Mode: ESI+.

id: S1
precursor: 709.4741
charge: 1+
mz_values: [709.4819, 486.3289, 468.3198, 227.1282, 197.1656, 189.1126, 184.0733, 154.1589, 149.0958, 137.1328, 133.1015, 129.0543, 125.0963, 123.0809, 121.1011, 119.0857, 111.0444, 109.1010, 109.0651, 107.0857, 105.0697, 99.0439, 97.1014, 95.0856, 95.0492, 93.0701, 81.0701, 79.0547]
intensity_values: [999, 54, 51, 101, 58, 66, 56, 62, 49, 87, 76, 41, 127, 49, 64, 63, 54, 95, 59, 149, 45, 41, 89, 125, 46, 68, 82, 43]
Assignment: Low-mass fragments fit 154.1589 C10H20N+, 137.1328 C10H17+, 133.1015 C10H13+, 123.0809 C8H11O+, 121.1011 C9H13+, 119.0857 C9H11+, 111.0444 C6H7O2+, 109.1010 C8H13+, 109.0651 C7H9O+, 107.0857 C8H11+, 105.0697 C8H9+, 99.0439 C5H7O2+, 97.1014 C7H13+, 95.0856 C7H11+, 95.0492 C6H7O+, 93.0701 C7H9+, 81.0701 C6H9+, 79.0547 C6H7+. No confident formula. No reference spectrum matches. RT = 352 s

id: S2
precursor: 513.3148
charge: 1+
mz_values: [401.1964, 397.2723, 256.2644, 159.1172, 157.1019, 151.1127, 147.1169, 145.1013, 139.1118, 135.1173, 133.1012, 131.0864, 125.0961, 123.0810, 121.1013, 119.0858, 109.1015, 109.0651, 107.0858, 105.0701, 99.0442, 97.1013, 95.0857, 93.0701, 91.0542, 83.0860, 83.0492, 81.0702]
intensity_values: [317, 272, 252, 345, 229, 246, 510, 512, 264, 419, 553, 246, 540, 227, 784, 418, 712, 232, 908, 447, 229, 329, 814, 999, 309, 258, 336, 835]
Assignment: Low-mass fragments fit 159.1172 C12H15+, 157.1019 C12H13+, 147.1169 C11H15+, 145.1013 C11H13+, 139.1118 C9H15O+, 135.1173 C10H15+, 133.1012 C10H13+, 123.0810 C8H11O+, 121.1013 C9H13+, 119.0858 C9H11+, 109.1015 C8H13+, 109.0651 C7H9O+, 107.0858 C8H11+, 105.0701 C8H9+, 99.0442 C5H7O2+, 97.1013 C7H13+, 95.0857 C7H11+, 93.0701 C7H9+, 91.0542 C7H7+, 83.0860 C6H11+, 83.0492 C5H7O+, 81.0702 C6H9+. Commonly read as 91.0542 (benzyl or tropylium), though other structures fit. Ranked ion formulas (unconfirmed): C38H41O+ (92% of fragment height); C30H45N2O3S+ (92% of fragment height). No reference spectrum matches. RT = 413 s

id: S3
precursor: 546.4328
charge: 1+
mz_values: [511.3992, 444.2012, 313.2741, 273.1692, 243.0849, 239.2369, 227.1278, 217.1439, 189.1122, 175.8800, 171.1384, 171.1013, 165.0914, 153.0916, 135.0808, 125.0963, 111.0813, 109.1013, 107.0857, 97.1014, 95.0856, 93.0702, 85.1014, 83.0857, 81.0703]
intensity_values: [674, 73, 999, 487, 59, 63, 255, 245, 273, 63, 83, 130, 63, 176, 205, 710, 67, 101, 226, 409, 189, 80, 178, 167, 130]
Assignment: Low-mass fragments fit 171.1384 C10H19O2+, 153.0916 C9H13O2+, 135.0808 C9H11O+, 109.1013 C8H13+, 107.0857 C8H11+, 97.1014 C7H13+, 95.0856 C7H11+, 93.0702 C7H9+, 85.1014 C6H13+, 83.0857 C6H11+, 81.0703 C6H9+. No confident formula. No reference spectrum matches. RT = 508 s

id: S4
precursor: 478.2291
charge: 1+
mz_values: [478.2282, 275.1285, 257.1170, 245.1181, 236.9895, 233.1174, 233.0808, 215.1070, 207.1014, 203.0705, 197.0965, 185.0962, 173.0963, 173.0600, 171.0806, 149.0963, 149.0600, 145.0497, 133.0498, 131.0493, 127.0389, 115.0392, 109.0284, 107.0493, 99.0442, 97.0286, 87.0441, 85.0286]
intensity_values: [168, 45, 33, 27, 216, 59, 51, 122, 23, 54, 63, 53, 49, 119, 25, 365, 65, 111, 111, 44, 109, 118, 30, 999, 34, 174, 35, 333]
annotation: ["C21H36NO11+ precursor", null, null, null, null, "C14H17O3+", "C13H13O4+", "C14H15O2+", null, "C12H11O3+", "C14H13O+", "C13H13O+", "C12H13O+", "C11H9O2+", null, "C10H13O+", "C9H9O2+", "C6H9O4+", "C5H9O4+", "C9H7O+", "C6H7O3+", "C5H7O3+", null, "C7H7O+", null, "C5H5O2+", null, "C4H5O2+"]
Assignment: [M+NH4]+ of C21H32O11; a weak lead is CC(CCc1ccc(O)cc1)OC1OC(COC2OCC(O)(CO)C2O)C(O)C(O)C1O or something close to it. RT = 150 s.
Chance of each structure for C21H32O11 [M+NH4]+: CC(CCc1ccc(O)cc1)OC1OC(COC2OCC(O)(CO)C2O)C(O)C(O)C1O (60%); CC(CCc1ccc(O)cc1)OC1OC(COC2OC(CO)C(O)C2O)C(O)C(O)C1O (6%); CC(CCc1ccc(O)cc1)OC1OC(COC2OCC(O)C(O)C2O)C(O)C(O)C1O (3%); something else (31%)

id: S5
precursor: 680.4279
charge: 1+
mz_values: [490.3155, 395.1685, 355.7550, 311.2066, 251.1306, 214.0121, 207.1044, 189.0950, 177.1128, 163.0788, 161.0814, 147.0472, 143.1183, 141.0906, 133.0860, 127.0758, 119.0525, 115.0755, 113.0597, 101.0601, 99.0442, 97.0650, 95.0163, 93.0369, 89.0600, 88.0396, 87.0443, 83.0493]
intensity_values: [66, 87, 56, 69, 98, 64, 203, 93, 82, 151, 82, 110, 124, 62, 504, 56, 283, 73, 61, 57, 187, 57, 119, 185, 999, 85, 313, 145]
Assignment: Low-mass fragments fit 143.1183 C7H15N2O+, 133.0860 C6H13O3+, 127.0758 C7H11O2+, 115.0755 C6H11O2+, 113.0597 C6H9O2+, 101.0601 C5H9O2+, 99.0442 C5H7O2+, 97.0650 C6H9O+, 89.0600 C4H9O2+, 88.0396 C3H6NO2+, 87.0443 C4H7O2+, 83.0493 C5H7O+. Commonly read as 133.0860 (polyethylene glycol unit), 89.0600 (polyethylene glycol unit), though other structures fit. No confident formula. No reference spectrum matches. RT = 225 s

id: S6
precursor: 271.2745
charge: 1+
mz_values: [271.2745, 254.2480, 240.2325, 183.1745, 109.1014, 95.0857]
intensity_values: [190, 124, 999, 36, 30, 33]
annotation: ["C16H35N2O+ precursor", "C16H32NO+", "C15H30NO+", null, null, null]
Assignment: [M+H]+ of C16H34N2O; a weak lead is N-[3-(methylamino)propyl]dodecanamide, CCCCCCCCCCCC(=O)NCCCNC or something close to it. RT = 281 s.
Chance of each structure for C16H34N2O [M+H]+: N-[3-(methylamino)propyl]dodecanamide, CCCCCCCCCCCC(=O)NCCCNC (67%); something else (33%)

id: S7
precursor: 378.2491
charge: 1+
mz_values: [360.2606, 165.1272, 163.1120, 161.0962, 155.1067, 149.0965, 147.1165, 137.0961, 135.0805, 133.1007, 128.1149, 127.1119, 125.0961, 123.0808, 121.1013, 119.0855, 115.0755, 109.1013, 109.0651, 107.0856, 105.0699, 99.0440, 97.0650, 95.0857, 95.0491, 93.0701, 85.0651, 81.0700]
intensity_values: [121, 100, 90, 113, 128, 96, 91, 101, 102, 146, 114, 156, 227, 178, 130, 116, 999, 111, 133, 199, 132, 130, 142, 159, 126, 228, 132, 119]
annotation: [null, "C11H17O+", "C11H15O+", "C11H13O+", "C9H15O2+", "C10H13O+", "C11H15+", "C9H13O+", "C9H11O+", "C10H13+", null, "C8H15O+", null, "C8H11O+", "C9H13+", "C9H11+", "C6H11O2+", "C8H13+", "C7H9O+", "C8H11+", "C8H9+", "C5H7O2+", "C6H9O+", "C7H11+", "C6H7O+", "C7H9+", "C5H9O+", "C6H9+"]
Assignment: Tentative composition C18H36NO7+. RT = 254 s

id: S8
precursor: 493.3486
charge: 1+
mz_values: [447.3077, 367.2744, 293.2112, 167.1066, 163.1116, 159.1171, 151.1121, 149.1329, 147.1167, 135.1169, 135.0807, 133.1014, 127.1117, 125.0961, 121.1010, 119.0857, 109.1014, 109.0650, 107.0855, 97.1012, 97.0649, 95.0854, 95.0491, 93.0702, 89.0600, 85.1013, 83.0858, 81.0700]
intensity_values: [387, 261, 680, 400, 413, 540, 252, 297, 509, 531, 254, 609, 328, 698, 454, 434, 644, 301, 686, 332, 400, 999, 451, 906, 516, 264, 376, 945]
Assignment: Mass differences fit C2H6O to 447.3077. Low-mass fragments fit 159.1171 C12H15+, 151.1121 C10H15O+, 149.1329 C11H17+, 147.1167 C11H15+, 135.1169 C10H15+, 135.0807 C9H11O+, 133.1014 C10H13+, 127.1117 C8H15O+, 121.1010 C9H13+, 119.0857 C9H11+, 109.1014 C8H13+, 109.0650 C7H9O+, 107.0855 C8H11+, 97.1012 C7H13+, 97.0649 C6H9O+, 95.0854 C7H11+, 95.0491 C6H7O+, 93.0702 C7H9+, 89.0600 C4H9O2+, 85.1013 C6H13+, 83.0858 C6H11+, 81.0700 C6H9+. Commonly read as 89.0600 (polyethylene glycol unit), though other structures fit. Ranked ion formulas (unconfirmed): C24H49N2O8+ (95% of fragment height). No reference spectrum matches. RT = 432 s

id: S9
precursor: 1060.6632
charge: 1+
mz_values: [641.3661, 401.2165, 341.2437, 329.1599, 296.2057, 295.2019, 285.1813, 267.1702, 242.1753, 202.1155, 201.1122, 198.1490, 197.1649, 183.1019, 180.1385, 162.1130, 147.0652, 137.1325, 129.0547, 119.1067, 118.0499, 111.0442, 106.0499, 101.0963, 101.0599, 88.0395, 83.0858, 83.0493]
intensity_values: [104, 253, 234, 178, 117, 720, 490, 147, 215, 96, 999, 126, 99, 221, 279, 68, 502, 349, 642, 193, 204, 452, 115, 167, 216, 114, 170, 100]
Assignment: Low-mass fragments fit 162.1130 C7H16NO3+, 137.1325 C10H17+, 129.0547 C6H9O3+, 119.1067 C6H15O2+, 118.0499 C4H8NO3+, 111.0442 C6H7O2+, 106.0499 C3H8NO3+, 101.0963 C6H13O+, 101.0599 C5H9O2+, 88.0395 C3H6NO2+, 83.0858 C6H11+, 83.0493 C5H7O+. No confident formula. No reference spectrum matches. RT = 357 s

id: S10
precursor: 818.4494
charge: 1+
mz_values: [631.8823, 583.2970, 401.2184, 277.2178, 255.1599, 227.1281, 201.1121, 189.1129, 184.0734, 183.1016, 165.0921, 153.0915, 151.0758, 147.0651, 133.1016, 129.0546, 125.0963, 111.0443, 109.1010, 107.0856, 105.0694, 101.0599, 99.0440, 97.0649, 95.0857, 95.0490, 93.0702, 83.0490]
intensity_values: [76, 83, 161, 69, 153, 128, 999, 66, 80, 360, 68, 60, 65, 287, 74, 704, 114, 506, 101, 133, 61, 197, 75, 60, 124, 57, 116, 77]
annotation: [null, "C26H47O14+", "C20H33O8+", null, "C14H23O4+", "C12H19O4+", "C10H17O4+", "C9H17O4+", null, "C10H15O3+", "C10H13O2+", "C9H13O2+", "C9H11O2+", "C6H11O4+", "C10H13+", "C6H9O3+", null, "C6H7O2+", "C8H13+", "C8H11+", "C8H9+", "C5H9O2+", "C5H7O2+", "C6H9O+", "C7H11+", "C6H7O+", "C7H9+", "C5H7O+"]
Assignment: [M+NH4]+ of C40H64O16; best candidate, uncertain: O=C1CCCCC(=O)OCCCCOC(=O)CCCCC(=O)OCCCCOC(=O)CCCCC(=O)OCCCCOC(=O)CCCCC(=O)OCCCCO1. RT = 389 s.
Chance of each structure for C40H64O16 [M+NH4]+: O=C1CCCCC(=O)OCCCCOC(=O)CCCCC(=O)OCCCCOC(=O)CCCCC(=O)OCCCCOC(=O)CCCCC(=O)OCCCCO1 (54%); something else (46%)

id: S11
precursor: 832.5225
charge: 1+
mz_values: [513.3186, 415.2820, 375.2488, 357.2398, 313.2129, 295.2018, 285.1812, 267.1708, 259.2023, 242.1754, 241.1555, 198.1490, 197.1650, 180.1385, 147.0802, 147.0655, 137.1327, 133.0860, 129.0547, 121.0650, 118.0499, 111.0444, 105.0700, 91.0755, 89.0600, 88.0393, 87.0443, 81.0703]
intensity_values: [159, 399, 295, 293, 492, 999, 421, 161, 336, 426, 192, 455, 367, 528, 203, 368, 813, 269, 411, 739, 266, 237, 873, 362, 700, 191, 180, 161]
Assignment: Low-mass fragments fit 147.0655 C6H11O4+, 137.1327 C10H17+, 133.0860 C6H13O3+, 129.0547 C6H9O3+, 121.0650 C8H9O+, 118.0499 C4H8NO3+, 111.0444 C6H7O2+, 105.0700 C8H9+, 91.0755 C4H11O2+, 89.0600 C4H9O2+, 88.0393 C3H6NO2+, 87.0443 C4H7O2+, 81.0703 C6H9+. Commonly read as 133.0860 (polyethylene glycol unit), 89.0600 (polyethylene glycol unit), though other structures fit. No confident formula. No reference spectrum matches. RT = 316 s

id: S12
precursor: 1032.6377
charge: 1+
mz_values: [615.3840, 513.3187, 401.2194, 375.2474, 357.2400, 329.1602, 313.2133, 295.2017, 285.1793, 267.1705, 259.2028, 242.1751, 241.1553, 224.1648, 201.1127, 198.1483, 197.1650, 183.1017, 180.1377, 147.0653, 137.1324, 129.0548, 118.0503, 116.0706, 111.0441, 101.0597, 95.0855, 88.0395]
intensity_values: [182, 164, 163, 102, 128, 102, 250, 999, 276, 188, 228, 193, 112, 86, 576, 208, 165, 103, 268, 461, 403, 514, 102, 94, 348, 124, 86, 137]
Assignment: Low-mass fragments fit 137.1324 C10H17+, 129.0548 C6H9O3+, 118.0503 C4H8NO3+, 116.0706 C5H10NO2+, 111.0441 C6H7O2+, 101.0597 C5H9O2+, 95.0855 C7H11+, 88.0395 C3H6NO2+. No confident formula. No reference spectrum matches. RT = 345 s

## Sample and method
Study organism: Homo sapiens
Acquired on: Q Exactive
Setting: house
Extract: ethanol
Material: surface swab
Dataset: Homechem LCMS data
Keywords: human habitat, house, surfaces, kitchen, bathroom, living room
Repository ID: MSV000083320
